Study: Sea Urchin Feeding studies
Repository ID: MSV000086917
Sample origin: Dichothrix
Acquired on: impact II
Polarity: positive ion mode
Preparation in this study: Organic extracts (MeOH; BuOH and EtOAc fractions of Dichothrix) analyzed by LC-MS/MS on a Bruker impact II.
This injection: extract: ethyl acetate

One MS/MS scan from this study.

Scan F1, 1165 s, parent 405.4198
+++ (40-100%)	405.4208 [C27H53N2+ (precursor)]
++ (10-40%)	335.3426 [C22H43N2+] 265.2644
+ (0-10%)	105.0699 [C8H9+]
-> [M]+ of C27H53N2; a weak lead is 1-decyl-2-nonyl-3-pentylimidazol-3-ium, CCCCCCCCCCn1cc[n+](CCCCC)c1CCCCCCCCC or something close to it. Likely class: Azoles.
Possible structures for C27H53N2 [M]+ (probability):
  0.33 1-decyl-2-nonyl-3-pentylimidazol-3-ium, CCCCCCCCCCn1cc[n+](CCCCC)c1CCCCCCCCC
  0.04 1-octyl-3-pentyl-2-undecylimidazol-3-ium, CCCCCCCCCCCc1n(CCCCCCCC)cc[n+]1CCCCC
  0.63 none of these
